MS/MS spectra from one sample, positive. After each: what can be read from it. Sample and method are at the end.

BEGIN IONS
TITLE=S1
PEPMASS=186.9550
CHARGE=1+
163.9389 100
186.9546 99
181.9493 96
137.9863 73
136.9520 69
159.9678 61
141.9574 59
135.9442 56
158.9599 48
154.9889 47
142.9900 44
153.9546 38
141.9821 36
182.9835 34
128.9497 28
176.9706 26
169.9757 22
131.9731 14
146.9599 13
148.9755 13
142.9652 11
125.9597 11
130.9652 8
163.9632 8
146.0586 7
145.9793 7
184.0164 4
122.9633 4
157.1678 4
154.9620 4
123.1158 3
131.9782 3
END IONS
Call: Likely inorganic or metal-containing ion. tR 14.1 min.

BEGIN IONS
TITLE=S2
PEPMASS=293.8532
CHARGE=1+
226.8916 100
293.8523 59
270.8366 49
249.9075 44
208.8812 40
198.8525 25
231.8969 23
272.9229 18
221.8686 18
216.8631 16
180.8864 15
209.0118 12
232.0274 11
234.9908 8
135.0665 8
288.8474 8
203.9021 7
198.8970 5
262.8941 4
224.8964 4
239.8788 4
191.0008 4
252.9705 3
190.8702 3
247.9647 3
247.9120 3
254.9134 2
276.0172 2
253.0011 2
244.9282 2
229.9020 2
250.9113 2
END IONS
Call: Likely inorganic or metal-containing ion. tR 14.0 min.

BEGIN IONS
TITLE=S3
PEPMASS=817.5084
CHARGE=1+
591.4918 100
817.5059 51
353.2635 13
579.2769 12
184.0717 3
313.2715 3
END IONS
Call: A weak lead: SQDG 32:0, C41H78O12S, [M+Na]+. tR 13.9 min.
Assigned peaks: 353.2635: C19H38NaO4+; 579.2769: C25H48NaO11S+; 817.5059: C41H78NaO12S+ precursor

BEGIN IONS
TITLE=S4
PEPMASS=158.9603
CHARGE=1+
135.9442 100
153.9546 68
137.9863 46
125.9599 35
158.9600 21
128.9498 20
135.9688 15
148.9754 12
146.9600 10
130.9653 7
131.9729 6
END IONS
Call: Likely inorganic or metal-containing ion. tR 14.1 min.

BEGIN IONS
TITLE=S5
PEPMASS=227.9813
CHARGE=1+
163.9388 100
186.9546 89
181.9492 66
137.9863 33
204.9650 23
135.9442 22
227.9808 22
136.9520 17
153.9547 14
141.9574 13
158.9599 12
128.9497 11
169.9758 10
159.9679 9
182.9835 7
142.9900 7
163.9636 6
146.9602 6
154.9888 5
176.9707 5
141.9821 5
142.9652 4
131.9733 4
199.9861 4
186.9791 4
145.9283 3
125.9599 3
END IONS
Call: Likely inorganic or metal-containing ion. tR 14.0 min.

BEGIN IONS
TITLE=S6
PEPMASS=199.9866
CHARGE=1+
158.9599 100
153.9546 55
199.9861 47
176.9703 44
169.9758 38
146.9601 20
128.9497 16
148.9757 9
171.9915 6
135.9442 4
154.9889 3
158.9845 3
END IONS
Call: Likely inorganic or metal-containing ion. tR 14.0 min.

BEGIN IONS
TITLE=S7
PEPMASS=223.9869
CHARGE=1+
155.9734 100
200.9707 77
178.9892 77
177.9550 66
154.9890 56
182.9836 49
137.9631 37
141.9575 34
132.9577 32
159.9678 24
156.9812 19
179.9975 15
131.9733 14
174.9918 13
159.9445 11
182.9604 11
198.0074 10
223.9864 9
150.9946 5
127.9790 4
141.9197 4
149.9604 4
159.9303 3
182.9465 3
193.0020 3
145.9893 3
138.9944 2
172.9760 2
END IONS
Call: Likely inorganic or metal-containing ion. tR 13.9 min.

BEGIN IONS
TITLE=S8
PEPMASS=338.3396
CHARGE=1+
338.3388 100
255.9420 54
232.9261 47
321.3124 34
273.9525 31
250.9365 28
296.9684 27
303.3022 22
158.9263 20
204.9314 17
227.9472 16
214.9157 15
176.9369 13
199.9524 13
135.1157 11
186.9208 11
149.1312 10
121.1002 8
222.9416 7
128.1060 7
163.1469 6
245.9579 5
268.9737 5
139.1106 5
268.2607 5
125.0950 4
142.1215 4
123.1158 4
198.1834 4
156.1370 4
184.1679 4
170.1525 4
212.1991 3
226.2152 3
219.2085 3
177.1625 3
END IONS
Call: Composition C22H44NO+; not identified further. This scan alone may not settle the call. Some main peaks are unassigned, so the spectrum may be mixed. tR 13.9 min.

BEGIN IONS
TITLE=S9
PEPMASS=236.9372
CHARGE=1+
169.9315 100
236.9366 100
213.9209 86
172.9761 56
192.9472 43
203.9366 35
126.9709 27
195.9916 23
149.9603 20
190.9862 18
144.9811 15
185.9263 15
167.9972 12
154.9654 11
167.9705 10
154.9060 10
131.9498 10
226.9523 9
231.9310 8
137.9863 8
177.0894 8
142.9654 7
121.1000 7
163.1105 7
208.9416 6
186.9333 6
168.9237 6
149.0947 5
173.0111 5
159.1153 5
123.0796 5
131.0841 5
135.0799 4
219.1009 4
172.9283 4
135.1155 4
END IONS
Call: Likely inorganic or metal-containing ion. tR 14.0 min.

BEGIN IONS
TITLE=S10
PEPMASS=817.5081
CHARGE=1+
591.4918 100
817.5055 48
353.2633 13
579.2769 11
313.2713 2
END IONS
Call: A weak lead: SQDG 32:0, C41H78O12S, [M+Na]+. tR 13.7 min.
Assigned peaks: 353.2633: C19H38NaO4+; 579.2769: C25H48NaO11S+; 591.4918: C35H68NaO5+; 817.5055: C41H78NaO12S+ precursor

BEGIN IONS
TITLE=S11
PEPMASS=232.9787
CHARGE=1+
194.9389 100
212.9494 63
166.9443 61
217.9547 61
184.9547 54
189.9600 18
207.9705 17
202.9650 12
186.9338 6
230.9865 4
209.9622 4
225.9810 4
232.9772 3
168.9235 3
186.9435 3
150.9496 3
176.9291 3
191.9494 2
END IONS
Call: Likely inorganic or metal-containing ion. tR 14.0 min.

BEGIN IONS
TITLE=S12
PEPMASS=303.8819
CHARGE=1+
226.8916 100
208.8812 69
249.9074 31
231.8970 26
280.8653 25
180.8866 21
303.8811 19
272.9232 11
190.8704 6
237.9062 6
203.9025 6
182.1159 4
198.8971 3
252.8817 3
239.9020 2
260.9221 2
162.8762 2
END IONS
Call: Likely inorganic or metal-containing ion. tR 14.0 min.

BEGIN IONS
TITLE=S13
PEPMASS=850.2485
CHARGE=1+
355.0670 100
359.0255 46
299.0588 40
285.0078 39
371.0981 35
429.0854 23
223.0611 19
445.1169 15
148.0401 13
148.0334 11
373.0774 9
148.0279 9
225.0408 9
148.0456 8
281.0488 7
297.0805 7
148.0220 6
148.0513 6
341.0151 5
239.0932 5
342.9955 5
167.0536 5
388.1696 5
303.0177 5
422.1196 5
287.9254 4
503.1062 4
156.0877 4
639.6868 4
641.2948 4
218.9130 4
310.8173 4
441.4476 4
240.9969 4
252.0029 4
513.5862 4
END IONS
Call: Likely siloxane background ion. tR 13.6 min.

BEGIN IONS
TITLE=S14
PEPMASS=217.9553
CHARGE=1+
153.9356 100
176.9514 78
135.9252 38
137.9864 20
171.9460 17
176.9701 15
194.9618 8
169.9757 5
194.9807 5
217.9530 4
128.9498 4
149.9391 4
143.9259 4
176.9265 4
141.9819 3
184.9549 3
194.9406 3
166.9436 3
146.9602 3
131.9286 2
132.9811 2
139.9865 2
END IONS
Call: Likely inorganic or metal-containing ion. tR 14.0 min.

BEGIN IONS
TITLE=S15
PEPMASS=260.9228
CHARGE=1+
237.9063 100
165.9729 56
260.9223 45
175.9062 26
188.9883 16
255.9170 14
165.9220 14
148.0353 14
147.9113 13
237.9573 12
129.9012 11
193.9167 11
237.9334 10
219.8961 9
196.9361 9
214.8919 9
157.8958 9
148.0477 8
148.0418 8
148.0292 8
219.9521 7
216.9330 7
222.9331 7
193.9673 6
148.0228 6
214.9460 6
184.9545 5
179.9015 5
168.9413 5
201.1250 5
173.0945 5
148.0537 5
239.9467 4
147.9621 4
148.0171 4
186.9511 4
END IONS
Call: Likely inorganic or metal-containing ion. tR 14.0 min.

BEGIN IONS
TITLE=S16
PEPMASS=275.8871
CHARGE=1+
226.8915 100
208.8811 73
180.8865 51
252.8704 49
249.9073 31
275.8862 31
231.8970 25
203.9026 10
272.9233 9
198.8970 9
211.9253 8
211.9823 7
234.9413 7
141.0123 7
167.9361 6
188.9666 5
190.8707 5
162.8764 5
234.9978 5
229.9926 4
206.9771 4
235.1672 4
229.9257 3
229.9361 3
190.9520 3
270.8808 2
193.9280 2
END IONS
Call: Likely inorganic or metal-containing ion. tR 14.0 min.

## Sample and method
Listed for the study as a whole: Synechococcus, environmental samples
Instrument: Orbitrap Fusion
Study design: Interlaboratory comparison of LC-MS analysis of marine dissolved organic matter and algal extracts. Samples include an algal extract, a marine DOM sample and dilutions of the algal extract in the marine DOM matrix, measured in positive mode.
Preparation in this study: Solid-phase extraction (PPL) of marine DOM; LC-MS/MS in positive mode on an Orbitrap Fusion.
Material: marine DOM (PPL extract)
Method: positive mode MS2, Orbitrap Fusion
Project: DOM Interlab-LCMS 2021 - lab20
